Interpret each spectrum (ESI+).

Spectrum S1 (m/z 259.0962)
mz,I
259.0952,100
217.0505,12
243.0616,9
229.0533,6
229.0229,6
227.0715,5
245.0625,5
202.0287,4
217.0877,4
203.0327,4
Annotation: Precursor loses CH4O to 227.0715, C3H6 to 217.0505, C4H8 to 203.0327. Composition C15H15O4+; not identified further. It comes off at 677 s.

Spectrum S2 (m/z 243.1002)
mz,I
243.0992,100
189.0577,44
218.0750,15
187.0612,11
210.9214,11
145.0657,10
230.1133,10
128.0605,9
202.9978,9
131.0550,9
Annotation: Tentative composition C15H15O3+. This scan alone may not settle the call. It comes off at 637 s.

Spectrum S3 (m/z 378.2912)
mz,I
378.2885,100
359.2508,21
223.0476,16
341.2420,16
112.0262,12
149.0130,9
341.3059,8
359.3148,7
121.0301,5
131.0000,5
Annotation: Unassigned. It comes off at 624 s.

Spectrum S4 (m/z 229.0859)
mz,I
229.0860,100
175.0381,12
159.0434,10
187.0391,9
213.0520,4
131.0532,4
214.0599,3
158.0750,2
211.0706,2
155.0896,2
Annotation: Precursor loses C3H6 to 187.0391. C14H13O3+; most likely C14H12O3 as [M+H]+. No structure assigned. Likely class: Coumarins and derivatives. This scan alone may not settle the call. (p = 0.80). It comes off at 619 s.
Possible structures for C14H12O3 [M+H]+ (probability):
  Seselin, CC1(C)C=Cc2c(ccc3ccc(=O)oc23)O1 8%
  angenomalin, C=C(C)C1Cc2c(ccc3ccc(=O)oc23)O1 7%
  something else 85%

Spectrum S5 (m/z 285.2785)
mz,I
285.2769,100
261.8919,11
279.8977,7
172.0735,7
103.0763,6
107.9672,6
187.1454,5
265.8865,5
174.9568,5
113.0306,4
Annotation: Tentative composition C18H37O2+. This scan alone may not settle the call. It comes off at 665 s.

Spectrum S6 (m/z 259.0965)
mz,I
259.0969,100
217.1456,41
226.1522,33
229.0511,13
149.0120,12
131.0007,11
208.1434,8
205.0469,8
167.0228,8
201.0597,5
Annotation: Tentative composition C15H15O4+. This scan alone may not settle the call. It comes off at 627 s.

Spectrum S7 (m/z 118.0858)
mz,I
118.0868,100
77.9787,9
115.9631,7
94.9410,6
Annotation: Tentative composition C5H12NO2+. It comes off at 638 s.

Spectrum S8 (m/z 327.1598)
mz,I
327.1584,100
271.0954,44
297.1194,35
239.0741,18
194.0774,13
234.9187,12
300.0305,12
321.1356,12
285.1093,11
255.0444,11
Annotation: Precursor loses C4H8 to 271.0954. Composition C20H23O4+; not identified further. This scan alone may not settle the call. It comes off at 632 s.

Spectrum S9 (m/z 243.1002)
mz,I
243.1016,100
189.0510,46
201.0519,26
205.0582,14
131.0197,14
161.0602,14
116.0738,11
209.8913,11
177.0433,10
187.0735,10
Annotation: Precursor loses C3H6 to 201.0519. Composition C15H15O3+; not identified further. This scan alone may not settle the call. It comes off at 649 s.

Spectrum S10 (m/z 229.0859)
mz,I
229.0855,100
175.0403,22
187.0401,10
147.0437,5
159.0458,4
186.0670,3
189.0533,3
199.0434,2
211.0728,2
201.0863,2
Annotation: Precursor loses C3H6 to 187.0401. C14H13O3+; most likely C14H12O3 as [M+H]+. No structure assigned. Likely class: Coumarins and derivatives. This scan alone may not settle the call. (p = 0.80). It comes off at 618 s.
Possible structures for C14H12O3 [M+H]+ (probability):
  Seselin, CC1(C)C=Cc2c(ccc3ccc(=O)oc23)O1 8%
  angenomalin, C=C(C)C1Cc2c(ccc3ccc(=O)oc23)O1 7%
  something else 85%

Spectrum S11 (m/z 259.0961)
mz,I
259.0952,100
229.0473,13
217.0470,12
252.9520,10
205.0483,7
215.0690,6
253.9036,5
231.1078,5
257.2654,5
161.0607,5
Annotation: Fragment formulas: 229.0473 C13H9O4+, 215.0690 C13H11O3+, 205.0483 C11H9O4+. Tentative composition C15H15O4+. It comes off at 634 s.

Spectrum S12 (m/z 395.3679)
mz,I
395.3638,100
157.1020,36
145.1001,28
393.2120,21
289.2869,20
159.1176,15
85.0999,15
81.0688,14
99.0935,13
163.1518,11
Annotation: Tentative composition C29H47+. This scan alone may not settle the call. It comes off at 681 s.

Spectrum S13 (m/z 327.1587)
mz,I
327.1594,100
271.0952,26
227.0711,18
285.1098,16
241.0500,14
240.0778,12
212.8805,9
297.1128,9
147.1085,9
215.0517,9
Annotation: Precursor loses C3H6 to 285.1098, C4H8 to 271.0952. C20H23O4+; most likely C20H22O4 as [M+H]+. No structure assigned. It comes off at 629 s.

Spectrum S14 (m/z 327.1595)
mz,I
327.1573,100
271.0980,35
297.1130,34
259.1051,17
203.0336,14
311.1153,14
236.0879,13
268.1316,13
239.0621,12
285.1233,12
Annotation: Precursor loses C4H8 to 271.0980. Tentative composition C20H23O4+. It comes off at 623 s.

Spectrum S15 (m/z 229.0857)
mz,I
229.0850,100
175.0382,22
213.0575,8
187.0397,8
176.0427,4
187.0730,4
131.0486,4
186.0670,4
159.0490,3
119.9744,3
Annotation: Precursor loses C3H6 to 187.0397. C14H13O3+; most likely C14H12O3 as [M+H]+. No structure assigned. Likely class: Coumarins and derivatives. This scan alone may not settle the call. (p = 0.80). It comes off at 635 s.
Possible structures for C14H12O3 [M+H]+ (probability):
  Seselin, CC1(C)C=Cc2c(ccc3ccc(=O)oc23)O1 8%
  angenomalin, C=C(C)C1Cc2c(ccc3ccc(=O)oc23)O1 7%
  something else 85%

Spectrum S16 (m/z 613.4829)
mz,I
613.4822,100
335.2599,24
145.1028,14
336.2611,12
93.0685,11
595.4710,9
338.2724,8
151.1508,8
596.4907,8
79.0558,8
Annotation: Precursor loses H2O to 595.4710. Assigned ions: 595.4710 C39H63O4+, 335.2599 C21H35O3+, 93.0685 C7H9+. Tentative composition C39H65O5+. It comes off at 673 s.

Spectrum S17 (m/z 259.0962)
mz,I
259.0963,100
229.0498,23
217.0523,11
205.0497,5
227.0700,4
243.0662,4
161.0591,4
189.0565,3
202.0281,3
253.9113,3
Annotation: Precursor loses CH4O to 227.0700. Fragment formulas: 229.0498 C13H9O4+, 227.0700 C14H11O3+, 205.0497 C11H9O4+. C15H15O4+; most likely C15H14O4 as [M+H]+. No structure assigned. (p = 0.78). It comes off at 676 s.
Possible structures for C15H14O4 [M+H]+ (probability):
  5-Methoxyseselin, COc1cc2c(c3oc(=O)ccc13)C=CC(C)(C)O2 10%
  4-methoxy-8,8-dimethylpyrano[2,3-f]chromen-2-one, COc1cc(=O)oc2c3c(ccc12)OC(C)(C)C=C3 5%
  Alloxanthoxyletin, COc1cc2oc(=O)ccc2c2c1C=CC(C)(C)O2 4%
  something else 81%

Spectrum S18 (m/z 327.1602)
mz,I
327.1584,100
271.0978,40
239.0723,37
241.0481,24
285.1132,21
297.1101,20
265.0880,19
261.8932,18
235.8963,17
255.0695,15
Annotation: Precursor loses C3H6 to 285.1132, C4H8 to 271.0978. Tentative composition C20H23O4+. It comes off at 630 s.

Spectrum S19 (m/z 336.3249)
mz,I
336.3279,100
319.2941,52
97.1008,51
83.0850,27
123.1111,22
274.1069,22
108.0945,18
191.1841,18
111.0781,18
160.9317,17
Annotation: Tentative composition C22H42NO+. This scan alone may not settle the call. It comes off at 641 s.

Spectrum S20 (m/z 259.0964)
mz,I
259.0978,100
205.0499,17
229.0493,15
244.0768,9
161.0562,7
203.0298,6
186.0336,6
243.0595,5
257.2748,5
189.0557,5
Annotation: Composition C15H15O4+; not identified further. It comes off at 673 s.

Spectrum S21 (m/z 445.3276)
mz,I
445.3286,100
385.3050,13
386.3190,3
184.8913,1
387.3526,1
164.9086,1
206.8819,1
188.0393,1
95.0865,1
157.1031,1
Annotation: Precursor loses C2H4O2 to 385.3050. Low-mass fragments fit 95.0865 C7H11+. It comes off at 683 s.

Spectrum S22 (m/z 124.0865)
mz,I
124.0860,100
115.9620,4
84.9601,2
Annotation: Tentative composition C6H10N3+. It comes off at 642 s.

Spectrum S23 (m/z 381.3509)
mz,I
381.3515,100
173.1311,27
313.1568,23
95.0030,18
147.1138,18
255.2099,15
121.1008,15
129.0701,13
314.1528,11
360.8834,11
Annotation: Tentative composition C28H45+. This scan alone may not settle the call. It comes off at 657 s.

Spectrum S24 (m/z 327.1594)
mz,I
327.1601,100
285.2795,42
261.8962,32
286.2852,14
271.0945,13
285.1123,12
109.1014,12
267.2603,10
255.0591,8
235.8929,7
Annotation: Precursor loses C3H6 to 285.1123, C4H8 to 271.0945. Fragments: 285.1123 C17H17O4+, 271.0945 C16H15O4+, 109.1014 C8H13+. Tentative composition C20H23O4+. It comes off at 664 s.

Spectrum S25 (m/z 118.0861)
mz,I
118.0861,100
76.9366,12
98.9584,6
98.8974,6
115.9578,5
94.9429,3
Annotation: Tentative composition C5H12NO2+. It comes off at 641 s.

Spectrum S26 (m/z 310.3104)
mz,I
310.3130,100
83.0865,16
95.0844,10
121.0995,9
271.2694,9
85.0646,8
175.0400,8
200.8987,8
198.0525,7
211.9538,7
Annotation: Tentative composition C20H40NO+. It comes off at 627 s.

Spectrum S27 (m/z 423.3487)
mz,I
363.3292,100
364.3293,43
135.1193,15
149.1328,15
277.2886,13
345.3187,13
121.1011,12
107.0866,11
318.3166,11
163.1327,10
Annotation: Precursor loses C2H4O2 to 363.3292, C6H10O4 to 277.2886. Low-mass fragments fit 163.1327 C8H19O3+, 149.1328 C11H17+, 121.1011 C9H13+, 107.0866 C8H11+. It comes off at 682 s.

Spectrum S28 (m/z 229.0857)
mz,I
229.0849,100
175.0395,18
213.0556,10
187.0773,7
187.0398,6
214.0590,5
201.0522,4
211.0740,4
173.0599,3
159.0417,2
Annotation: Precursor loses H2O to 211.0740, C3H6 to 187.0398. C14H13O3+; most likely C14H12O3 as [M+H]+. No structure assigned. Likely class: Coumarins and derivatives. This scan alone may not settle the call. (p = 0.80). It comes off at 636 s.
Possible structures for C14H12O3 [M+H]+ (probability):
  Seselin, CC1(C)C=Cc2c(ccc3ccc(=O)oc23)O1 8%
  angenomalin, C=C(C)C1Cc2c(ccc3ccc(=O)oc23)O1 7%
  something else 85%

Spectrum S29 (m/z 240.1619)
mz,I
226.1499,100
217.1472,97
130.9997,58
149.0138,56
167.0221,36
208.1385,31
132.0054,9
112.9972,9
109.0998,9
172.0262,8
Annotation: No confident match or formula. It comes off at 626 s.

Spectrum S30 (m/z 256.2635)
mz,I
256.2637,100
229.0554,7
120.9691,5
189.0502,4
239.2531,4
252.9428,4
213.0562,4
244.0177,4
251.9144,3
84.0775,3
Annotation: Tentative composition C16H34NO+. This scan alone may not settle the call. It comes off at 629 s.

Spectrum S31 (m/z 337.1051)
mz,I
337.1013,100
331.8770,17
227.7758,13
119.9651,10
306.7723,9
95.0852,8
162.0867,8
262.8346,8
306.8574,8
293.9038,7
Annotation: Tentative composition C18H18NaO5+. This scan alone may not settle the call. It comes off at 678 s.

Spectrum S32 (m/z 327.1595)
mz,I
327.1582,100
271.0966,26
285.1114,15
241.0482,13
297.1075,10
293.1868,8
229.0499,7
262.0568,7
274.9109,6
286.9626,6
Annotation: Precursor loses C3H6 to 285.1114, C4H8 to 271.0966. Tentative composition C20H23O4+. It comes off at 631 s.

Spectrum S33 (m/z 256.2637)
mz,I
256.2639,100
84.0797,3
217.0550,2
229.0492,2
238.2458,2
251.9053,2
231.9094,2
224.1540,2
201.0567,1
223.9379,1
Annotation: Tentative composition C16H34NO+. It comes off at 630 s.

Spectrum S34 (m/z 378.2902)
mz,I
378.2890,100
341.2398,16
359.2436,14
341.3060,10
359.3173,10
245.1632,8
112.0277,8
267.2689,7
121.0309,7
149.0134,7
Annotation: Unassigned. It comes off at 627 s.

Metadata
Organism: Citrus sinensis
MS platform: maXis 4G
Preparation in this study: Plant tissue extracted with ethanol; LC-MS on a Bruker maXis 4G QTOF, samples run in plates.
This injection: strain: Ruby Red; material: Roots; health: Sick; genotype: rootstock: 897 (Cleo x Flying Dragon Trifoliate); hlb disease rating: 4.5
Title: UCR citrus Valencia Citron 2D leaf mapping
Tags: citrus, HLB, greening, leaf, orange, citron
